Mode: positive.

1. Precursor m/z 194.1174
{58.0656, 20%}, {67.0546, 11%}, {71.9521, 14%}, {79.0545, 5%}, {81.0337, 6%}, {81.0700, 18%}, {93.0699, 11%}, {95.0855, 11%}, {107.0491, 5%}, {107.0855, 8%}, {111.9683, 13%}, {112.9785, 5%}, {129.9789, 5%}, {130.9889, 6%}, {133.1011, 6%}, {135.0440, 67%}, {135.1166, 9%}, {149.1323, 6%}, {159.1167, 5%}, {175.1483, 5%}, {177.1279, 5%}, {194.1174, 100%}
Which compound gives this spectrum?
Ion C11H16NO2+, likely [M+H]+ of C11H15NO2; structure open. Confidence 0.77. It comes off at 6.7 min.
Fragment ions: 194.1174 = C11H16NO2+ precursor | 135.1166 = C10H15+ loss of CHNO2 | 135.0440 = C8H7O2+ loss of C3H9N | 133.1011 = C10H13+ loss of CH3NO2 | 107.0855 = C8H11+ loss of C3H5NO2 | 107.0491 = C7H7O+ loss of C4H9NO | 95.0855 = C7H11+ loss of C4H5NO2 | 93.0699 = C7H9+ | 81.0700 = C6H9+ | 81.0337 = C5H5O+ | 79.0545 = C6H7+ | 67.0546 = C5H7+ | 58.0656 = C3H8N+

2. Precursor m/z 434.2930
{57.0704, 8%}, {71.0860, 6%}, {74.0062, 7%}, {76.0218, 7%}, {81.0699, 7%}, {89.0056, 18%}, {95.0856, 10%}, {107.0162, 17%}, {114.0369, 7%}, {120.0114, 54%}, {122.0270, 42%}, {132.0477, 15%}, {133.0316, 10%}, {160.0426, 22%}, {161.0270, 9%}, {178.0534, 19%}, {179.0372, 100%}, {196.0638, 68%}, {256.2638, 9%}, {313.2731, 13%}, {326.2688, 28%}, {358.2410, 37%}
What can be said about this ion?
Tentatively CCCCCCCCCCCCCCCC(=O)NC(CSCC(O)CO)C(=O)O or a related isomer (C22H43NO5S, [M+H]+). Likely class: Carboxylic acids and derivatives. Confidence 0.51. It comes off at 6.8 min.
Fragment ions: 358.2410 = C19H36NO3S+ loss of C3H8O2 | 326.2688 = C19H36NO3+ | 313.2731 = C19H37O3+ | 256.2638 = C16H34NO+ | 196.0638 = C6H14NO4S+ | 179.0372 = C6H11O4S+ | 178.0534 = C6H12NO3S+ | 161.0270 = C6H9O3S+ | 160.0426 = C6H10NO2S+ | 133.0316 = C5H9O2S+ | 132.0477 = C5H10NOS+ | 122.0270 = C3H8NO2S+ | 120.0114 = C3H6NO2S+ | 114.0369 = C5H8NS+ | 107.0162 = C3H7O2S+ | 95.0856 = C7H11+ | 89.0056 = C3H5OS+ | 81.0699 = C6H9+ | 76.0218 = C2H6NS+ | 74.0062 = C2H4NS+ | 71.0860 = C5H11+ | 57.0704 = C4H9+
Chance of each structure for C22H43NO5S [M+H]+: 51% CCCCCCCCCCCCCCCC(=O)NC(CSCC(O)CO)C(=O)O | 9% CCCCCCCCCCCCCCCC(=O)NC(CSC(CO)CO)C(=O)O | 40% not listed

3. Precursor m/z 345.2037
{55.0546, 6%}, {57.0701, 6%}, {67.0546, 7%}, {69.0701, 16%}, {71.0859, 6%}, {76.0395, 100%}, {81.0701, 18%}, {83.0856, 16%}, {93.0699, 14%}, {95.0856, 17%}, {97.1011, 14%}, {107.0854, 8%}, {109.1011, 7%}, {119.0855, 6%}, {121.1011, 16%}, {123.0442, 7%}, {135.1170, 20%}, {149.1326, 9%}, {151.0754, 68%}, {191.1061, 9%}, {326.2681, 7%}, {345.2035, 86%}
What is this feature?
Ion formula probably C19H30NaO4+. This ion alone may not settle the call. Confidence 0.85. It comes off at 6.7 min.
Fragment ions: 345.2035 = C19H30NaO4+ precursor | 191.1061 = C12H15O2+ | 151.0754 = C9H11O2+ | 149.1326 = C11H17+ | 135.1170 = C10H15+ | 123.0442 = C7H7O2+ | 121.1011 = C9H13+ | 119.0855 = C9H11+ | 109.1011 = C8H13+ | 107.0854 = C8H11+ | 97.1011 = C7H13+ | 95.0856 = C7H11+ | 93.0699 = C7H9+ | 83.0856 = C6H11+ | 81.0701 = C6H9+ | 71.0859 = C5H11+ | 69.0701 = C5H9+ | 67.0546 = C5H7+ | 57.0701 = C4H9+ | 55.0546 = C4H7+

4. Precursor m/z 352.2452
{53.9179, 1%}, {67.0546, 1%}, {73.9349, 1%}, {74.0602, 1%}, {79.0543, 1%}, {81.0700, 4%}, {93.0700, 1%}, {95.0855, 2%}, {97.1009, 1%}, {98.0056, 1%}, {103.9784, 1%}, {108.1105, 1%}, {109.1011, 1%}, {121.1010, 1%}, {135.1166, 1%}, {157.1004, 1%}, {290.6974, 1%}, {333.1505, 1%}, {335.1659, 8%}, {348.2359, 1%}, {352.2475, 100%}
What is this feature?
The ion is C18H35NNaO4+. Likely class: Carboxylic acids and derivatives. This ion alone may not settle the call. Confidence 0.98. It comes off at 6.5 min.
Fragment ions: 352.2475 = C18H35NNaO4+ precursor | 157.1004 = C12H13+ | 135.1166 = C10H15+ | 121.1010 = C9H13+ | 109.1011 = C8H13+ | 97.1009 = C7H13+ | 95.0855 = C7H11+ | 93.0700 = C7H9+ | 81.0700 = C6H9+ | 79.0543 = C6H7+ | 74.0602 = C3H8NO+ | 67.0546 = C5H7+

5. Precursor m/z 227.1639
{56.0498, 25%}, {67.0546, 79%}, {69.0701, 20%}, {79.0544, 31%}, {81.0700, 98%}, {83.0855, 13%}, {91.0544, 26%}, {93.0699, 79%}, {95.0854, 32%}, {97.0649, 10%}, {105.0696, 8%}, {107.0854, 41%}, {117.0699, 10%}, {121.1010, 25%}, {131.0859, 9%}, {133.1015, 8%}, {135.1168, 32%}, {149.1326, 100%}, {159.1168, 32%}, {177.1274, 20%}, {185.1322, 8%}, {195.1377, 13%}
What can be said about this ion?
Ion C13H23O3+, likely [M+H]+ of C13H22O3; structure open. Likely class: Fatty Acyls. Confidence 0.76. It comes off at 6.7 min.
Fragment ions: 195.1377 = C12H19O2+ loss of CH4O | 177.1274 = C12H17O+ loss of CH6O2 | 159.1168 = C12H15+ loss of CH8O3 | 149.1326 = C11H17+ loss of C2H6O3 | 135.1168 = C10H15+ loss of C3H8O3 | 133.1015 = C10H13+ loss of C3H10O3 | 131.0859 = C10H11+ loss of C3H12O3 | 121.1010 = C9H13+ | 117.0699 = C9H9+ | 107.0854 = C8H11+ | 105.0696 = C8H9+ | 97.0649 = C6H9O+ | 95.0854 = C7H11+ | 93.0699 = C7H9+ | 91.0544 = C7H7+ | 83.0855 = C6H11+ | 81.0700 = C6H9+ | 79.0544 = C6H7+ | 69.0701 = C5H9+ | 67.0546 = C5H7+

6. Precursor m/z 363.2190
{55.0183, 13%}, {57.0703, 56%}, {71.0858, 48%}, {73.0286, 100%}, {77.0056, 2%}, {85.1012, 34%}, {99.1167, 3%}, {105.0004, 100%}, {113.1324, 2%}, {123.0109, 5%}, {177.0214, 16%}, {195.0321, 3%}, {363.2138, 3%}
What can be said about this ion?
Ion formula probably C18H35O5S+. Confidence 0.80. It comes off at 6.5 min.
Fragment ions: 177.0214 = C6H9O4S+ | 123.0109 = C3H7O3S+ | 105.0004 = C3H5O2S+ | 85.1012 = C6H13+ | 73.0286 = C3H5O2+ | 71.0858 = C5H11+ | 57.0703 = C4H9+ | 55.0183 = C3H3O+
Chance of each structure for C18H34O5S [M+H]+: 17% CCCCCCCCCCCCOC(=O)CCS(=O)CCC(=O)O (in silico) | 83% not listed

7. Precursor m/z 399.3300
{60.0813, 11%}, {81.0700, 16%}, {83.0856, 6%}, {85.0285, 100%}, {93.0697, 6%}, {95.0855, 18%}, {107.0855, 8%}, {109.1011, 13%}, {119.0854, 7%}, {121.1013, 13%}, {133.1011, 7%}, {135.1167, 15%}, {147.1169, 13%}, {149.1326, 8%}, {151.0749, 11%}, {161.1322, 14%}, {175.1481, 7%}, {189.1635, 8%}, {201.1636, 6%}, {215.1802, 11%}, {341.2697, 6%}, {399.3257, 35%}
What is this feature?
By mass alone: 161.1322 C12H17+, 149.1326 C11H17+, 147.1169 C11H15+, 135.1167 C10H15+, 133.1011 C10H13+, 121.1013 C9H13+, 119.0854 C9H11+, 109.1011 C8H13+, 107.0855 C8H11+, 95.0855 C7H11+, 93.0697 C7H9+, 85.0285 C4H5O2+, 83.0856 C6H11+, 81.0700 C6H9+, 60.0813 C3H10N+. It comes off at 6.7 min.

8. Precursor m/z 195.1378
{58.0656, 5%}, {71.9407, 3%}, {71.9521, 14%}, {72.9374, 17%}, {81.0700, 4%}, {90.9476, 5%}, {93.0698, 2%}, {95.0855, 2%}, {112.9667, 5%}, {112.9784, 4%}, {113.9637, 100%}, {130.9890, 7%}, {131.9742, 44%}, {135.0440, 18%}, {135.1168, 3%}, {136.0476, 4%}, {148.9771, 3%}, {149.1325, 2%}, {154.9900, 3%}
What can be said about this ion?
Ion C12H19O2+, likely [M+H]+ of C12H18O2; structure open. Much of the strong signal is not assigned to this ion. It comes off at 6.6 min.

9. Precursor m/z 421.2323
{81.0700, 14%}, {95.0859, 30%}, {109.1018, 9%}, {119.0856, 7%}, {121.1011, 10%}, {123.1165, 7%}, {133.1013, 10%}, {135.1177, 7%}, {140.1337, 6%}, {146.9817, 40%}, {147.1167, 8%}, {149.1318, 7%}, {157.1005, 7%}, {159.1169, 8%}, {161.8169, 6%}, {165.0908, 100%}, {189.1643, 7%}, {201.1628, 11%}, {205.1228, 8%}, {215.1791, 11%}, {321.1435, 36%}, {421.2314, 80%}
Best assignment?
[M+Na]+ of C18H39O7P; best candidate, uncertain: Tri(butoxyethyl)phosphate, CCCCOCCOP(=O)(OCCOCCCC)OCCOCCCC. Likely class: Organic phosphoric acids and derivatives. This scan alone may not settle the call. Confidence 0.60. It comes off at 6.6 min.
Fragment ions: 421.2314 = C18H39NaO7P+ precursor | 321.1435 = C12H27NaO6P+ | 215.1791 = C16H23+ | 205.1228 = C13H17O2+ | 201.1628 = C15H21+ | 189.1643 = C14H21+ | 165.0908 = C10H13O2+ | 159.1169 = C12H15+ | 157.1005 = C12H13+ | 149.1318 = C11H17+ | 147.1167 = C11H15+ | 146.9817 = C2H5NaO4P+ | 135.1177 = C10H15+ | 133.1013 = C10H13+ | 123.1165 = C9H15+ | 121.1011 = C9H13+ | 119.0856 = C9H11+ | 109.1018 = C8H13+ | 95.0859 = C7H11+ | 81.0700 = C6H9+
Chance of each structure for C18H39O7P [M+Na]+: 64% Tri(butoxyethyl)phosphate, CCCCOCCOP(=O)(OCCOCCCC)OCCOCCCC | 36% not listed

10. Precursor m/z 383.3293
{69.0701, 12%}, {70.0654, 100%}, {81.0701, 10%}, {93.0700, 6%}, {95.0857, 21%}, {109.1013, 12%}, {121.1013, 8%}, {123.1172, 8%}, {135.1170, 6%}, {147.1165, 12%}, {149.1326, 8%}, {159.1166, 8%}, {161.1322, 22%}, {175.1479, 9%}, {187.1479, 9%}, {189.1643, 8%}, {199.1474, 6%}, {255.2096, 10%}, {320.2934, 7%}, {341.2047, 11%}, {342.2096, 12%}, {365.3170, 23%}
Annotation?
By mass alone: 161.1322 C12H17+, 159.1166 C12H15+, 149.1326 C11H17+, 147.1165 C11H15+, 135.1170 C10H15+, 123.1172 C9H15+, 121.1013 C9H13+, 109.1013 C8H13+, 95.0857 C7H11+, 93.0700 C7H9+, 81.0701 C6H9+, 70.0654 C4H8N+, 69.0701 C5H9+. It comes off at 6.7 min.

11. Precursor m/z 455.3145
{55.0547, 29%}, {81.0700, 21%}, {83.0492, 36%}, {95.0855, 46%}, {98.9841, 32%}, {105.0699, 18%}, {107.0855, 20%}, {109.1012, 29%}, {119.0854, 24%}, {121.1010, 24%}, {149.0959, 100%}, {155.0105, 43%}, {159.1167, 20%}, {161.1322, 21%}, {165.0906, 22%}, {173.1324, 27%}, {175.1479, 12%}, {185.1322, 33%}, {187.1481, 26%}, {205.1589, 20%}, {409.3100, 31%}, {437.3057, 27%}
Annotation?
Ion formula probably C29H43O4+. Confidence 0.86. It comes off at 6.5 min.
Fragment ions: 437.3057 = C29H41O3+ loss of H2O | 409.3100 = C28H41O2+ loss of CH2O2 | 205.1589 = C14H21O+ | 187.1481 = C14H19+ | 185.1322 = C14H17+ | 175.1479 = C13H19+ | 173.1324 = C13H17+ | 165.0906 = C10H13O2+ | 161.1322 = C12H17+ | 159.1167 = C12H15+ | 149.0959 = C10H13O+ | 121.1010 = C9H13+ | 119.0854 = C9H11+ | 109.1012 = C8H13+ | 107.0855 = C8H11+ | 105.0699 = C8H9+ | 95.0855 = C7H11+ | 83.0492 = C5H7O+ | 81.0700 = C6H9+ | 55.0547 = C4H7+
Chance of each structure for C29H42O4 [M+H]+: 11% CC1(C)CCC2(C(=O)O)CCC3C(=CC(=O)C4C3(C)CCC3C(C)(C)C(=O)CCC34C)C2C1 | 4% CC1C(=O)CCC2(C)C3=CC(=O)C4C5CC(C)(C)CCC5(C(=O)O)CCC4(C)C3(C)CCC12 | 85% not listed

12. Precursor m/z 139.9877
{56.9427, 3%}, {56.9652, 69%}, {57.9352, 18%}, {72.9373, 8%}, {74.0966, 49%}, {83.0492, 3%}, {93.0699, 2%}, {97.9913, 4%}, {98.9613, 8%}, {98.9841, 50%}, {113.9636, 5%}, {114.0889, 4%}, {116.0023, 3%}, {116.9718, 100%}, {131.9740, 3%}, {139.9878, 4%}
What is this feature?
Reads as inorganic or metal-containing ion. This scan alone may not settle the call. Confidence 0.78. It comes off at 6.6 min.

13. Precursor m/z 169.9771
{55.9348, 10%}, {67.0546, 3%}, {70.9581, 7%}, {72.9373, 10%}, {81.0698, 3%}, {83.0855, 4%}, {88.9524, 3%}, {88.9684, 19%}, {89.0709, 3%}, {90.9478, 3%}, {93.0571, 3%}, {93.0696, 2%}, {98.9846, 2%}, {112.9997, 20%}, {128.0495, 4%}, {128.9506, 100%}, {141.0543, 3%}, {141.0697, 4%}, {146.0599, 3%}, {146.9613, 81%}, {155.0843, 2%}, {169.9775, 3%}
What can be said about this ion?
Reads as inorganic or metal-containing ion. Confidence 0.80. It comes off at 6.7 min.

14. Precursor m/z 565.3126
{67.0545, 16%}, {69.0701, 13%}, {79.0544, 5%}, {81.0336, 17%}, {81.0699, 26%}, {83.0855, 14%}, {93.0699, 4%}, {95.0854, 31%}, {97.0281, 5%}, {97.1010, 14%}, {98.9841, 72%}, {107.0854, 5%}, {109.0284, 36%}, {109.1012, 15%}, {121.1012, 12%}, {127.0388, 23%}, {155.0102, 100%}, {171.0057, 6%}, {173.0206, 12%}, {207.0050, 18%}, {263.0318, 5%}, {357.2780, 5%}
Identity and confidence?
Ion formula probably C27H50O10P+. Likely class: Glycerophospholipids. Confidence 0.74. It comes off at 6.7 min.
Fragment ions: 357.2780 = C24H37O2+ | 263.0318 = C9H12O7P+ | 207.0050 = C6H8O6P+ | 173.0206 = C3H10O6P+ | 171.0057 = C3H8O6P+ | 155.0102 = C3H8O5P+ | 127.0388 = C6H7O3+ | 121.1012 = C9H13+ | 109.1012 = C8H13+ | 109.0284 = C6H5O2+ | 107.0854 = C8H11+ | 98.9841 = H4O4P+ | 97.1010 = C7H13+ | 97.0281 = C5H5O2+ | 95.0854 = C7H11+ | 93.0699 = C7H9+ | 83.0855 = C6H11+ | 81.0699 = C6H9+ | 81.0336 = C5H5O+ | 79.0544 = C6H7+ | 69.0701 = C5H9+ | 67.0545 = C5H7+

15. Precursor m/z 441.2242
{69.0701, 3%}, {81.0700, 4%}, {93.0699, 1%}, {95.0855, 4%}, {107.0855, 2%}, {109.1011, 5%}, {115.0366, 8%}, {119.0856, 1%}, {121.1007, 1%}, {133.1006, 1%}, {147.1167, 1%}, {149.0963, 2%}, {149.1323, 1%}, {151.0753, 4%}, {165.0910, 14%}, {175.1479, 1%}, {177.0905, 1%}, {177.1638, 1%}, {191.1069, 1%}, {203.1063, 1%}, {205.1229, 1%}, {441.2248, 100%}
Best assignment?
Ion formula probably C24H34NaO6+. Confidence 0.53. It comes off at 6.7 min.
Fragment ions: 441.2248 = C24H34NaO6+ precursor | 205.1229 = C13H17O2+ | 203.1063 = C13H15O2+ | 191.1069 = C12H15O2+ | 177.1638 = C13H21+ | 177.0905 = C11H13O2+ | 175.1479 = C13H19+ | 165.0910 = C10H13O2+ | 151.0753 = C9H11O2+ | 149.1323 = C11H17+ | 149.0963 = C10H13O+ | 147.1167 = C11H15+ | 133.1006 = C10H13+ | 121.1007 = C9H13+ | 119.0856 = C9H11+ | 115.0366 = C3H8NaO3+ | 109.1011 = C8H13+ | 107.0855 = C8H11+ | 95.0855 = C7H11+ | 93.0699 = C7H9+ | 81.0700 = C6H9+ | 69.0701 = C5H9+

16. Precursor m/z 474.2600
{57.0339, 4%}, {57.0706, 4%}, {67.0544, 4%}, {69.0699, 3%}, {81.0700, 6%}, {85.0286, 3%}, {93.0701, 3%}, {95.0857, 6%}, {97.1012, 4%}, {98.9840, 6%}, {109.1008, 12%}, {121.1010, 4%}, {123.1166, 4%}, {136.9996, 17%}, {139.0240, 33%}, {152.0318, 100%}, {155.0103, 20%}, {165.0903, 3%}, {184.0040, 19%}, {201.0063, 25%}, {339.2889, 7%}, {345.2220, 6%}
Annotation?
Formula candidates: C23H41NO7P+ 0.52. The first would be C23H40NO7P as [M+H]+. Under C23H41NO7P+: fragments: 339.2889 C21H39O3+, 155.0103 C3H8O5P+, 136.9996 C3H6O4P+, 109.1008 C8H13+, 98.9840 H4O4P+, 97.1012 C7H13+, 95.0857 C7H11+, 81.0700 C6H9+, 57.0339 C3H5O+. It comes off at 6.7 min.

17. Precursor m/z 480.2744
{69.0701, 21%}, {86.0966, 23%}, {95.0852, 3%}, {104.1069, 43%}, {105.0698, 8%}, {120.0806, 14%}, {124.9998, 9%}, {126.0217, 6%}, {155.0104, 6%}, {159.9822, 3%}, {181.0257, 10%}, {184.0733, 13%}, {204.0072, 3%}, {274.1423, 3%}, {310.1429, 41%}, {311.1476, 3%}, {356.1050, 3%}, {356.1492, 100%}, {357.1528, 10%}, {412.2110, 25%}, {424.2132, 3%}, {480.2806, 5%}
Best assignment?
Neutral losses: C5H8 to 412.2110. By mass alone: 120.0806 C8H10N+, 105.0698 C8H9+, 104.1069 C5H14NO+, 86.0966 C5H12N+, 69.0701 C5H9+. It comes off at 6.6 min.

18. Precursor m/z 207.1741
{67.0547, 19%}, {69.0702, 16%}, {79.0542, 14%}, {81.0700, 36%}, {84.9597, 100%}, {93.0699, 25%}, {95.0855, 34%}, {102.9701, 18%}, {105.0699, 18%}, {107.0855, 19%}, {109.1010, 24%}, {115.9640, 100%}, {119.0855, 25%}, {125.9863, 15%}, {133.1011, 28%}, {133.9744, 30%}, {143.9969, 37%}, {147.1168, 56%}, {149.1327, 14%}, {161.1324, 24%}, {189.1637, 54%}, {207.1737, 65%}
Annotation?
The ion is C14H23O+. Confidence 0.92. It comes off at 6.5 min.
Fragment ions: 207.1737 = C14H23O+ precursor | 189.1637 = C14H21+ loss of H2O | 161.1324 = C12H17+ loss of C2H6O | 149.1327 = C11H17+ loss of C3H6O | 147.1168 = C11H15+ loss of C3H8O | 133.1011 = C10H13+ loss of C4H10O | 119.0855 = C9H11+ loss of C5H12O | 109.1010 = C8H13+ loss of C6H10O | 107.0855 = C8H11+ | 105.0699 = C8H9+ | 95.0855 = C7H11+ | 93.0699 = C7H9+ | 81.0700 = C6H9+ | 79.0542 = C6H7+ | 69.0702 = C5H9+ | 67.0547 = C5H7+

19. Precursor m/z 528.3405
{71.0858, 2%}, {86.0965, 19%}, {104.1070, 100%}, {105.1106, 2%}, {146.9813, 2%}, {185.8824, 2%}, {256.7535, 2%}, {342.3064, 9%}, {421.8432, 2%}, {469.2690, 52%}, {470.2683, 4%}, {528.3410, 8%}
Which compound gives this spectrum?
Likely the lipid LPC O-18:2 (C26H52NO6P, [M+Na]+). Confidence 0.83. It comes off at 6.6 min.
Fragment ions: 528.3410 = C26H52NNaO6P+ precursor | 469.2690 = C23H43NaO6P+ loss of C3H9N | 104.1070 = C5H14NO+ | 86.0965 = C5H12N+

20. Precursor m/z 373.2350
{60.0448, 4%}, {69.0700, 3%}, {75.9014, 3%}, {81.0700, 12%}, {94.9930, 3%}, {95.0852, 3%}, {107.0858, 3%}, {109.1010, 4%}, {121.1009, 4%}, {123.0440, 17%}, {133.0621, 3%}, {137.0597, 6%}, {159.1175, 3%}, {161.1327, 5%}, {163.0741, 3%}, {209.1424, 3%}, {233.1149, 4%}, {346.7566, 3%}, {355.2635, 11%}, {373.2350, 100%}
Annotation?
Ion formula probably C21H34NaO4+. Confidence 0.54. It comes off at 6.7 min.
Fragment ions: 373.2350 = C21H34NaO4+ precursor | 233.1149 = C12H18NaO3+ | 161.1327 = C12H17+ | 159.1175 = C12H15+ | 137.0597 = C8H9O2+ | 133.0621 = C7H10NaO+ | 123.0440 = C7H7O2+ | 121.1009 = C9H13+ | 109.1010 = C8H13+ | 107.0858 = C8H11+ | 95.0852 = C7H11+ | 81.0700 = C6H9+ | 69.0700 = C5H9+
Chance of each structure for C21H34O4 [M+Na]+: 13% 2,5-Dihydroxy-3-pentadecyl-1,4-benzoquinone, CCCCCCCCCCCCCCCC1=C(O)C(=O)C=C(O)C1=O | 5% dodecyl 3,4-dimethoxybenzoate, CCCCCCCCCCCCOC(=O)c1ccc(OC)c(OC)c1 | 82% not listed

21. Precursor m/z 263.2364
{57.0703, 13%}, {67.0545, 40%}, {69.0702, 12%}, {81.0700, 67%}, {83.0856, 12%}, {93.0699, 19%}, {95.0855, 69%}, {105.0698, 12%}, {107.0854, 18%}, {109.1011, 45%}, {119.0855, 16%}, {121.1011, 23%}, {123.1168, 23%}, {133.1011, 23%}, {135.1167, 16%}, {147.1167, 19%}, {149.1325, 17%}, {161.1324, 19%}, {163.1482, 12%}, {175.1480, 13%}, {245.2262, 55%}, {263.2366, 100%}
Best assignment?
The ion is C18H31O+. Likely class: Fatty Acyls. Confidence 1.00. It comes off at 6.6 min.
Fragment ions: 263.2366 = C18H31O+ precursor | 245.2262 = C18H29+ loss of H2O | 175.1480 = C13H19+ loss of C5H12O | 163.1482 = C12H19+ | 161.1324 = C12H17+ | 149.1325 = C11H17+ | 147.1167 = C11H15+ | 135.1167 = C10H15+ | 133.1011 = C10H13+ | 123.1168 = C9H15+ | 121.1011 = C9H13+ | 119.0855 = C9H11+ | 109.1011 = C8H13+ | 107.0854 = C8H11+ | 105.0698 = C8H9+ | 95.0855 = C7H11+ | 93.0699 = C7H9+ | 83.0856 = C6H11+ | 81.0700 = C6H9+ | 69.0702 = C5H9+ | 67.0545 = C5H7+ | 57.0703 = C4H9+

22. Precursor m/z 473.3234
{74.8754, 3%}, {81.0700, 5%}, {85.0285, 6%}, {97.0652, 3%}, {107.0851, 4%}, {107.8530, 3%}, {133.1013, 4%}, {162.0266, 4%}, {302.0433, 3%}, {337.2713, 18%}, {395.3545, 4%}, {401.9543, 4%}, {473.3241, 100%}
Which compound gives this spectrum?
By mass alone: 133.1013 C10H13+, 107.0851 C8H11+, 97.0652 C6H9O+, 85.0285 C4H5O2+, 81.0700 C6H9+. It comes off at 6.5 min.

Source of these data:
Source: Homo sapiens
Acquired on: Q Exactive
Preparation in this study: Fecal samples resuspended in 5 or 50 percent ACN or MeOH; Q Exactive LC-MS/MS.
Sample: material: feces; extract: 50% acetonitrile
Dataset: Fecal characterization test dataset
